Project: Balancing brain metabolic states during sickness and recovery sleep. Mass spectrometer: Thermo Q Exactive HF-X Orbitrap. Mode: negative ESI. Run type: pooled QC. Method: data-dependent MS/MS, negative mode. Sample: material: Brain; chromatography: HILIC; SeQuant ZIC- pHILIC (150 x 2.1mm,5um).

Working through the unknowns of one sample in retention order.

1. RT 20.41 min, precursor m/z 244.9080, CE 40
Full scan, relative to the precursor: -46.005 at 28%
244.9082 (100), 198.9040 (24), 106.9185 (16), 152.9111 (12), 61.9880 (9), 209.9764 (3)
Likely inorganic or metal-containing ion.

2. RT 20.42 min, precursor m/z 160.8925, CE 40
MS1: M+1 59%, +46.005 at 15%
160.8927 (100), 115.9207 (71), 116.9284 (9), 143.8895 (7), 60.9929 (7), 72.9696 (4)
Likely inorganic or metal-containing ion.

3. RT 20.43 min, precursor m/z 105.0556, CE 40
59.0136 (100, C2H3O2- loss of C2H6O), 78.9591 (56), 61.0292 (30, C2H5O2- loss of C2H4O), 59.9960 (13)
Tentatively Diethylene glycol, OCCOCCO or a related isomer (C4H10O3, [M-H]-). Likely class: Organooxygen compounds.
Candidates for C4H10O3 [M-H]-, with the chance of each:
  Diethylene glycol, OCCOCCO (0.47)
  something else (0.53)

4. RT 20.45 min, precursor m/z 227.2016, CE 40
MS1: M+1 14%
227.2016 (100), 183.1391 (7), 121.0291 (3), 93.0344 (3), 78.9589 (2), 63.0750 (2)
Ion C14H27O2-, likely [M-H]- of C14H28O2; structure open.

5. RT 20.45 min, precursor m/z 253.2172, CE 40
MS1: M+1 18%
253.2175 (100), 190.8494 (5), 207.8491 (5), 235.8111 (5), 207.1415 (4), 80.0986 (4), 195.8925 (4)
Ion C16H29O2-, likely [M-H]- of C16H30O2; structure open.

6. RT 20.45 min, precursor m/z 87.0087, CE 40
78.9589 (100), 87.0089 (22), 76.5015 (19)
Ion formula C3H3O3-; adduct and structure open. This scan alone may not settle the call. The spectrum may be mixed.

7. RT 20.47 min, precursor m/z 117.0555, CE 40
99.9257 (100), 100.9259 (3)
Ion formula C5H9O3-; adduct and structure open. Another ion of the same compound would help confirm this. The spectrum may be mixed.

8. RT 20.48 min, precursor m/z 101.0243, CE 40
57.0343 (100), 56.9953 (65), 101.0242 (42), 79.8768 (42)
Ion formula C4H5O3-; adduct and structure open. The spectrum may be mixed.

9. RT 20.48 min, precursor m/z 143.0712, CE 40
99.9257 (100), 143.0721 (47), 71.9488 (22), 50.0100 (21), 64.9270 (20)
Ion formula C7H11O3-; adduct and structure open. The spectrum may be mixed.

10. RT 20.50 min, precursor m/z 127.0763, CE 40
127.0763 (100, precursor), 83.0503 (17, C5H7O- loss of C2H4O), 70.0604 (11)
Ion C7H11O2-, likely [M-H]- of C7H12O2; structure open. This scan alone may not settle the call. The spectrum may be mixed.

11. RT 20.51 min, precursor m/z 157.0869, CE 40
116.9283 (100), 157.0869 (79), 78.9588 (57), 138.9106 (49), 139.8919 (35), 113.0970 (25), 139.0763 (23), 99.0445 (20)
Ion C8H13O3-, likely [M-H]- of C8H14O3; structure open. The spectrum may be mixed.

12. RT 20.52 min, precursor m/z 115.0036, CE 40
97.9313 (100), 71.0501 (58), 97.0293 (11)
Ion formula C4H3O4-; adduct and structure open. The spectrum may be mixed.

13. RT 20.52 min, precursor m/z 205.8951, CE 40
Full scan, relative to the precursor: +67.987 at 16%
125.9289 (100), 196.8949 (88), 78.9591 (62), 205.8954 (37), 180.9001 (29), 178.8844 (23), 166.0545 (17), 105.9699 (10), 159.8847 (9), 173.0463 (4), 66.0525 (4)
Likely inorganic or metal-containing ion.

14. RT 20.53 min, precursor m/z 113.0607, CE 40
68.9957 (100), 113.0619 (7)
Ion C6H9O2-, likely [M-H]- of C6H10O2; structure open. Some main peaks are unassigned, so the spectrum may be mixed. The spectrum may be mixed.

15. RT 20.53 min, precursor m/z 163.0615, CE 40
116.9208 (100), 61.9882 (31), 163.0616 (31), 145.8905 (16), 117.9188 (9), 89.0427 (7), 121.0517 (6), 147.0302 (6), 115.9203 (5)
No confident match or formula. The spectrum may be mixed.

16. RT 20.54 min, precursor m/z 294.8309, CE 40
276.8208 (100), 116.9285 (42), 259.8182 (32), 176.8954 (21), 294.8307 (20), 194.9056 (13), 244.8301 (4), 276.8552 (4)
Likely inorganic or metal-containing ion.
